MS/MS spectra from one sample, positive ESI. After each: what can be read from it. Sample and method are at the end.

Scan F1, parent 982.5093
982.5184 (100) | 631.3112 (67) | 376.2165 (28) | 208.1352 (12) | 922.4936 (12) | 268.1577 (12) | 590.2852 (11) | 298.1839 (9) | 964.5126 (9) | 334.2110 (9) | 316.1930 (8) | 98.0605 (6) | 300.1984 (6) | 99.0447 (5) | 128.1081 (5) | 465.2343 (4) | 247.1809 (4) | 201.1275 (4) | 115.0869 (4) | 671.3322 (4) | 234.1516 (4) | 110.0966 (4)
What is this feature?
Low-mass fragments fit 115.0869 C5H11N2O+, 110.0966 C7H12N+, 99.0447 C5H7O2+, 98.0605 C5H8NO+. Retention 5.2 min.

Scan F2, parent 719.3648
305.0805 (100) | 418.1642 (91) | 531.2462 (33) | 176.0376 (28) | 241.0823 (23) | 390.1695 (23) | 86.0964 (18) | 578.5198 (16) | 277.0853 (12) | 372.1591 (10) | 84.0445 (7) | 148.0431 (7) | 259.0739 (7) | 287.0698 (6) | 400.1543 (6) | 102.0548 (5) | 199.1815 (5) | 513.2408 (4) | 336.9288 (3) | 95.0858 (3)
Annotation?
Low-mass fragments fit 102.0548 C4H8NO2+, 86.0964 C5H12N+, 84.0445 C4H6NO+. Retention 5.2 min.

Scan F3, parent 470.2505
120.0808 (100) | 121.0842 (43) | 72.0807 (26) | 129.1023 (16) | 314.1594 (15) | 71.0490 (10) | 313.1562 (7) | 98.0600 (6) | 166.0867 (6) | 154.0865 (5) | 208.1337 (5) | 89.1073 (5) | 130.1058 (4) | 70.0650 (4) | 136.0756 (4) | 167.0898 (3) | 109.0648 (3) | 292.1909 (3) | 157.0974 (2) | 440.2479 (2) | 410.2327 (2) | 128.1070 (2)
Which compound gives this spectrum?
Low-mass fragments fit 166.0867 C9H12NO2+, 154.0865 C8H12NO2+, 129.1023 C6H13N2O+, 120.0808 C8H10N+, 98.0600 C5H8NO+, 89.1073 C4H13N2+, 72.0807 C4H10N+, 71.0490 C4H7O+. Ranked ion formulas (unconfirmed): C22H36N3O8+ 0.36. Retention 5.2 min.

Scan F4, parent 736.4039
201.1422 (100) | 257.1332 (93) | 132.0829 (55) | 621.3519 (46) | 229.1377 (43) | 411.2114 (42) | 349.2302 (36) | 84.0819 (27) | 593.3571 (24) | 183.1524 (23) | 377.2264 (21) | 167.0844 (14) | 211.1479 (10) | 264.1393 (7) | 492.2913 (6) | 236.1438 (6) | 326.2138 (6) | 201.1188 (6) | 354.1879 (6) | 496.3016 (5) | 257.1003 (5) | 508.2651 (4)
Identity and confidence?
Tentative composition C36H55N7NaO8+. Another ion of the same compound would help confirm this. Retention 5.2 min.
Fragment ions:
  211.1479 = C16H19+
  229.1377 = C6H18N6NaO2+
  236.1438 = C17H18N+
  326.2138 = C10H28N7O5+

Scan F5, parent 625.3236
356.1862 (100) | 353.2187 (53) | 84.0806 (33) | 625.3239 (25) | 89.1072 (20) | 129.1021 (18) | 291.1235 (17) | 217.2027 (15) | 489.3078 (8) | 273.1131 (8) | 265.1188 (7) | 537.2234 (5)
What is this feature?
Low-mass fragments fit 129.1021 C6H13N2O+, 89.1072 C4H13N2+, 84.0806 C5H10N+. Ranked ion formulas (unconfirmed): C33H45N4O8+ 0.08. Retention 5.3 min.

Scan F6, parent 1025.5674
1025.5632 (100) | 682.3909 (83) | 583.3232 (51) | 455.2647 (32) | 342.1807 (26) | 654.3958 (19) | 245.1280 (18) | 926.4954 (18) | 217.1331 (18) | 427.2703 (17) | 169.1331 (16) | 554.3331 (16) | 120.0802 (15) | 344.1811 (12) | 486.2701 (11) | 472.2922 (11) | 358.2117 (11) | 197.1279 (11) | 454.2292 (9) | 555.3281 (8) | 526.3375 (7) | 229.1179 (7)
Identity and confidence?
Tentative composition C50H77N10O13+. Retention 5.3 min.
Fragment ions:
  120.0802 = C8H10N+
  169.1331 = C9H17N2O+
  197.1279 = C10H17N2O2+
  217.1331 = C13H17N2O+
  229.1179 = C10H17N2O4+
  245.1280 = C14H17N2O2+
  342.1807 = C19H24N3O3+
  344.1811 = C15H26N3O6+
  358.2117 = C20H28N3O3+
  926.4954 = C45H68N9O12+
  1025.5632 = C50H77N10O13+ (precursor)

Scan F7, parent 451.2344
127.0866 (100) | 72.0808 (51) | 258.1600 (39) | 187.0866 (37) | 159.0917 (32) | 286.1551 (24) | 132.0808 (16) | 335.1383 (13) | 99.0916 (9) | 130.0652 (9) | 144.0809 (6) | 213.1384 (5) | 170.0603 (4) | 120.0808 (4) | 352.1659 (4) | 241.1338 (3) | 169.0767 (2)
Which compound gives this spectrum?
[M+H]+ of C25H30N4O4; a weak lead is CC(C)C(N)C(=O)NC(Cc1c[nH]c2ccccc12)C(=O)NC(Cc1ccccc1)C(=O)O or something close to it. Retention 5.3 min.
Fragment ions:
  72.0808 = C4H10N+
  99.0916 = C5H11N2+
  120.0808 = C8H10N+
  127.0866 = C6H11N2O+
  130.0652 = C9H8N+
  132.0808 = C9H10N+
  144.0809 = C10H10N+
  159.0917 = C10H11N2+
  170.0603 = C11H8NO+
  187.0866 = C11H11N2O+
  213.1384 = C14H17N2+
  258.1600 = C15H20N3O+
  286.1551 = C16H20N3O2+
  335.1383 = C20H19N2O3+
  352.1659 = C20H22N3O3+
Ranked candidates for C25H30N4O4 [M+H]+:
  CC(C)C(N)C(=O)NC(Cc1c[nH]c2ccccc12)C(=O)NC(Cc1ccccc1)C(=O)O: 0.67
  other: 0.33

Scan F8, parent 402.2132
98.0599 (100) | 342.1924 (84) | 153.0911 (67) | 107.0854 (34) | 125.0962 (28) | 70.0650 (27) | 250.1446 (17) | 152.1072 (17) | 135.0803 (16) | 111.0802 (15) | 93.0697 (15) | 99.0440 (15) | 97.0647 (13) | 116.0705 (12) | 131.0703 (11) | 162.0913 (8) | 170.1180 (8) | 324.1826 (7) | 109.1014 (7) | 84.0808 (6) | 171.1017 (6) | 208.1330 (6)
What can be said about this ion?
Likely formula C19H31NO8 ([M+H]+, ion C19H32NO8+). Retention 5.3 min.
Fragment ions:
  70.0650 = C4H8N+
  84.0808 = C5H10N+
  93.0697 = C7H9+
  97.0647 = C6H9O+
  98.0599 = C5H8NO+
  99.0440 = C5H7O2+
  107.0854 = C8H11+
  109.1014 = C8H13+
  111.0802 = C7H11O+
  116.0705 = C5H10NO2+
  125.0962 = C8H13O+
  131.0703 = C6H11O3+
  135.0803 = C9H11O+
  152.1072 = C9H14NO+
  153.0911 = C9H13O2+
  162.0913 = C10H12NO+
  170.1180 = C9H16NO2+
  171.1017 = C9H15O3+
  208.1330 = C12H18NO2+
  250.1446 = C14H20NO3+
  342.1924 = C17H28NO6+

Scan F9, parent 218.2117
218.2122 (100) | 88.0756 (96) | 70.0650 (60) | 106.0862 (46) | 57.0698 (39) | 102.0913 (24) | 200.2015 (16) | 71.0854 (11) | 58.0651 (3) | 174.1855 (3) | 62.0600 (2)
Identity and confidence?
Tentatively 2-[2-hydroxyethyl(octyl)amino]ethanol, CCCCCCCCN(CCO)CCO (C12H27NO2, [M+H]+). Retention 5.3 min.
Fragment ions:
  57.0698 = C4H9+
  70.0650 = C4H8N+
  71.0854 = C5H11+
  88.0756 = C4H10NO+
  102.0913 = C5H12NO+
  106.0862 = C4H12NO2+
  200.2015 = C12H26NO+
  218.2122 = C12H28NO2+ (precursor)
Ranked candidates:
  2-[2-hydroxyethyl(octyl)amino]ethanol, CCCCCCCCN(CCO)CCO as [M+H]+: 0.60
  Dodecanoic acid, CCCCCCCCCCCC(=O)O as [M+NH4]+: 0.07
  other: 0.33

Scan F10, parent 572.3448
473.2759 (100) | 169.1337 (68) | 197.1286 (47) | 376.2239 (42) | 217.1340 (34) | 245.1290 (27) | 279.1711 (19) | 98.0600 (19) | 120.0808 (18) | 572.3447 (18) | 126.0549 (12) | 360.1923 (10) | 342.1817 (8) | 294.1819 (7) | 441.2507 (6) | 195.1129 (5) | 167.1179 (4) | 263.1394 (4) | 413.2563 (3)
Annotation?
[M+H]+ of C30H45N5O6; a weak lead is CC(C)CC(NC(=O)C(Cc1ccccc1)NC(=O)C1CCCN1C(=O)C1CCCN1C(=O)C(N)C(C)C)C(=O)O or something close to it. Likely class: Polypeptides. Retention 5.3 min.
Fragment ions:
  98.0600 = C5H8NO+
  120.0808 = C8H10N+
  126.0549 = C6H8NO2+
  169.1337 = C9H17N2O+
  195.1129 = C10H15N2O2+
  197.1286 = C10H17N2O2+
  217.1340 = C13H17N2O+
  245.1290 = C14H17N2O2+
  279.1711 = C15H23N2O3+
  294.1819 = C15H24N3O3+
  342.1817 = C19H24N3O3+
  360.1923 = C19H26N3O4+
  376.2239 = C20H30N3O4+
  441.2507 = C24H33N4O4+
  473.2759 = C25H37N4O5+
  572.3447 = C30H46N5O6+ (precursor)
Ranked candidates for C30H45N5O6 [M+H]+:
  CC(C)CC(NC(=O)C(Cc1ccccc1)NC(=O)C1CCCN1C(=O)C1CCCN1C(=O)C(N)C(C)C)C(=O)O: 0.57
  CCC(C)C(NC(=O)C(Cc1ccccc1)NC(=O)C1CCCN1C(=O)C1CCCN1C(=O)C(N)C(C)C)C(=O)O (in silico): 0.05
  other: 0.38

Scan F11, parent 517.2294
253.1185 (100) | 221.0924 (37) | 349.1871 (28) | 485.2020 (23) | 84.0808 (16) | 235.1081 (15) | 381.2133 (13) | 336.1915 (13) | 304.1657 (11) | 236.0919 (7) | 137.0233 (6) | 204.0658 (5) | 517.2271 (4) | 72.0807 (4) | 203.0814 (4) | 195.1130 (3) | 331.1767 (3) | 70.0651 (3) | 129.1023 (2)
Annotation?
Losses from the precursor: CH4O to 485.2020. Low-mass fragments fit 84.0808 C5H10N+. Ranked ion formulas (unconfirmed): C25H33N4O8+ 0.17. Retention 5.3 min.

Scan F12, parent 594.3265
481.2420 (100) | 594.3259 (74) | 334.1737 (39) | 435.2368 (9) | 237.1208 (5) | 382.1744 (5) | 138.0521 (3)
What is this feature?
[M+Na]+ of C30H45N5O6; a weak lead is CC(C)CC(NC(=O)C(Cc1ccccc1)NC(=O)C1CCCN1C(=O)C1CCCN1C(=O)C(N)C(C)C)C(=O)O or something close to it. Retention 5.3 min.
Fragment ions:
  237.1208 = C10H18N2NaO3+
  334.1737 = C15H25N3NaO4+
  382.1744 = C19H25N3NaO4+
  435.2368 = C23H32N4NaO3+
  481.2420 = C24H34N4NaO5+
  594.3259 = C30H45N5NaO6+ (precursor)
Ranked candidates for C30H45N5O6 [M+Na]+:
  CC(C)CC(NC(=O)C(Cc1ccccc1)NC(=O)C1CCCN1C(=O)C1CCCN1C(=O)C(N)C(C)C)C(=O)O: 0.37
  CCC(C)C(NC(=O)C(Cc1ccccc1)NC(=O)C1CCCN1C(=O)C1CCCN1C(=O)C(N)C(C)C)C(=O)O (in silico): 0.07
  other: 0.56

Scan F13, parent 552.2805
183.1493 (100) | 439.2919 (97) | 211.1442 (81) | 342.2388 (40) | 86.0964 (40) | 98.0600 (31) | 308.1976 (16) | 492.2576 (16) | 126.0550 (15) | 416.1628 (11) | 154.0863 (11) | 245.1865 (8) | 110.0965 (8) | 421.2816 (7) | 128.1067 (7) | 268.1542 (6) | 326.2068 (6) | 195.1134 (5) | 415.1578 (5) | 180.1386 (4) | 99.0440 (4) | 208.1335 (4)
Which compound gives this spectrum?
Likely formula C28H41NO10 ([M+H]+, ion C28H42NO10+). Retention 5.3 min.

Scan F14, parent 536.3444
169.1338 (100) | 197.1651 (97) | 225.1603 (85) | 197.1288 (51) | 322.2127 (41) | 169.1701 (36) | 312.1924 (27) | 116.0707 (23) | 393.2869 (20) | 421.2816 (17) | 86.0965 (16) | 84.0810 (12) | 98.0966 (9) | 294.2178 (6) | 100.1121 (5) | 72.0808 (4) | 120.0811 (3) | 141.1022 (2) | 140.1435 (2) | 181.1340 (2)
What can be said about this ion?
Likely formula C27H45N5O6 ([M+H]+, ion C27H46N5O6+). Retention 5.3 min.
Fragment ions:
  72.0808 = C4H10N+
  84.0810 = C5H10N+
  86.0965 = C5H12N+
  98.0966 = C6H12N+
  100.1121 = C6H14N+
  116.0707 = C5H10NO2+
  169.1338 = C9H17N2O+
  169.1701 = C10H21N2+
  197.1288 = C10H17N2O2+
  197.1651 = C11H21N2O+
  225.1603 = C12H21N2O2+
  294.2178 = C16H28N3O2+
  312.1924 = C15H26N3O4+
  322.2127 = C17H28N3O3+
  393.2869 = C21H37N4O3+
  421.2816 = C22H37N4O4+

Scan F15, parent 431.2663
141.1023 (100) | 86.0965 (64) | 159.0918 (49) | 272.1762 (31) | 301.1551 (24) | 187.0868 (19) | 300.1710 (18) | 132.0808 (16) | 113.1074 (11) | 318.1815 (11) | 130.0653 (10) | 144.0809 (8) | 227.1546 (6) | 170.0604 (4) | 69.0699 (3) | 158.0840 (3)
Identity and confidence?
Likely formula C23H34N4O4 ([M+H]+, ion C23H35N4O4+). Retention 5.3 min.
Fragment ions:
  86.0965 = C5H12N+
  113.1074 = C6H13N2+
  130.0653 = C9H8N+
  132.0808 = C9H10N+
  141.1023 = C7H13N2O+
  144.0809 = C10H10N+
  159.0918 = C10H11N2+
  170.0604 = C11H8NO+
  187.0868 = C11H11N2O+
  227.1546 = C15H19N2+
  272.1762 = C16H22N3O+
  300.1710 = C17H22N3O2+
  301.1551 = C17H21N2O3+
  318.1815 = C17H24N3O3+
Ranked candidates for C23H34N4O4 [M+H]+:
  CCC(C)C(N)C(=O)NC(Cc1c[nH]c2ccccc12)C(=O)NC(C(=O)O)C(C)CC: 0.06
  CCC(C)C(NC(=O)C(Cc1c[nH]c2ccccc12)NC(=O)C(N)CC(C)C)C(=O)O: 0.04
  other: 0.90

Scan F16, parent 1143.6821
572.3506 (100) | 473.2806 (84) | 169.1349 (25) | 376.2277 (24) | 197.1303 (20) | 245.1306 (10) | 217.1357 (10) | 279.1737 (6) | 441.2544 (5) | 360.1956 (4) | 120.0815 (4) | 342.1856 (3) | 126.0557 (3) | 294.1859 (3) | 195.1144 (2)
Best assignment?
Ion formula C60H91N10O12+; adduct and structure open. Retention 5.3 min.

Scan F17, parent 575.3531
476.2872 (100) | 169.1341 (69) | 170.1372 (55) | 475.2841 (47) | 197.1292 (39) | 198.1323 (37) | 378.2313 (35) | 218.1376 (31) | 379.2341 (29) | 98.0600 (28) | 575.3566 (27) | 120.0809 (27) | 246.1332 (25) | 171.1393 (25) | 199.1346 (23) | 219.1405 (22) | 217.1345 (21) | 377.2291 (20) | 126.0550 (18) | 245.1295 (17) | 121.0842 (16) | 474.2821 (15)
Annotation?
Low-mass fragments fit 169.1341 C9H17N2O+, 126.0550 C6H8NO2+, 120.0809 C8H10N+, 98.0600 C5H8NO+. Retention 5.3 min.

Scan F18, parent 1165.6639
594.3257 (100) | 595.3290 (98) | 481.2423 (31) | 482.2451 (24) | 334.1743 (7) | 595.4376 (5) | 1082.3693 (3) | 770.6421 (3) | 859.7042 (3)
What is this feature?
Ion formula C60H90N10NaO12+; adduct and structure open. Another ion of the same compound would help confirm this. Some main peaks are unassigned, so the spectrum may be mixed. Retention 5.3 min.

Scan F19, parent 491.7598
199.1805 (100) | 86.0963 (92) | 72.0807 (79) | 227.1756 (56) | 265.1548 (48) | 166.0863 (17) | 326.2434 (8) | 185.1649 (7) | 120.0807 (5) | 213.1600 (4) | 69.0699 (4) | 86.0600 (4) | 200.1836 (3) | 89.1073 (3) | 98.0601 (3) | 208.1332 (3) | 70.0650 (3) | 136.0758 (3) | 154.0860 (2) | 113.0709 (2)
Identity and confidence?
Low-mass fragments fit 120.0807 C8H10N+, 86.0963 C5H12N+, 72.0807 C4H10N+. Retention 5.3 min.

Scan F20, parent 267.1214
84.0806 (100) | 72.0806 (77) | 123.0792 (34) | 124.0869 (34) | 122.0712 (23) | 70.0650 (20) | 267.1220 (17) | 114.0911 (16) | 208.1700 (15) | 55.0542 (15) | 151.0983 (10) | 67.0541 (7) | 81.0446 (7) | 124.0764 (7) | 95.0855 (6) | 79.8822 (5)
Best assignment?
Low-mass fragments fit 124.0869 C6H10N3+, 122.0712 C6H8N3+, 114.0911 C6H12NO+, 95.0855 C7H11+, 84.0806 C5H10N+, 81.0446 C4H5N2+, 72.0806 C4H10N+, 70.0650 C4H8N+, 67.0541 C5H7+, 55.0542 C4H7+. Ranked ion formulas (unconfirmed): C10H15N6O3+ 0.08. Retention 5.3 min.

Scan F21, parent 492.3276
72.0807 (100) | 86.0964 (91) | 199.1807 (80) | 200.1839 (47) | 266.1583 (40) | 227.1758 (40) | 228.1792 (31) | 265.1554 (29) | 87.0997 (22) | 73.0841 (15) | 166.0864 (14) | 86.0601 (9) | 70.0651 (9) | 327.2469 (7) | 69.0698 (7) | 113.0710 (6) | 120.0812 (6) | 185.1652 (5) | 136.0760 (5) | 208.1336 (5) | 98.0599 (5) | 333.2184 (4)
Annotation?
Low-mass fragments fit 136.0760 C8H10NO+, 120.0812 C8H10N+, 113.0710 C5H9N2O+, 86.0964 C5H12N+, 86.0601 C4H8NO+, 72.0807 C4H10N+, 70.0651 C4H8N+, 69.0698 C5H9+. Retention 5.3 min.

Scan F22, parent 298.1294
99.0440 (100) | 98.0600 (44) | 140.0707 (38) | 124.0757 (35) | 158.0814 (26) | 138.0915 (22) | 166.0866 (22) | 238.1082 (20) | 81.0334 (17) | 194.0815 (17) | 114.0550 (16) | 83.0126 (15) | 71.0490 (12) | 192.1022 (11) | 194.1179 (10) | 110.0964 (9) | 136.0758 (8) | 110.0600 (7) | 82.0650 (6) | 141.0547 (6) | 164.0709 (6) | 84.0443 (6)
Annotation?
Tentative composition C14H20NO6+. Retention 5.4 min.
Fragment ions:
  71.0490 = C4H7O+
  81.0334 = C5H5O+
  82.0650 = C5H8N+
  83.0126 = C4H3O2+
  84.0443 = C4H6NO+
  98.0600 = C5H8NO+
  99.0440 = C5H7O2+
  110.0600 = C6H8NO+
  110.0964 = C7H12N+
  114.0550 = C5H8NO2+
  124.0757 = C7H10NO+
  136.0758 = C8H10NO+
  138.0915 = C8H12NO+
  140.0707 = C7H10NO2+
  141.0547 = C7H9O3+
  158.0814 = C7H12NO3+
  164.0709 = C9H10NO2+
  166.0866 = C9H12NO2+
  192.1022 = C11H14NO2+
  194.0815 = C10H12NO3+
  194.1179 = C11H16NO2+
  238.1082 = C12H16NO4+

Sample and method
Source: Burkholderia
Mass spectrometer: Orbitrap ID-X
Preparation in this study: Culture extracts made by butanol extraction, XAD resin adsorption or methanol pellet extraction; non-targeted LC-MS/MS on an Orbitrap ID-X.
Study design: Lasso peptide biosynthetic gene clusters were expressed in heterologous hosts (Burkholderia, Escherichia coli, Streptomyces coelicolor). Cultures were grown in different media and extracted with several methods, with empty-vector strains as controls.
Sample: method: Orbitrap ID-X LC-MS/MS; medium: M9; extract: butanol
Title: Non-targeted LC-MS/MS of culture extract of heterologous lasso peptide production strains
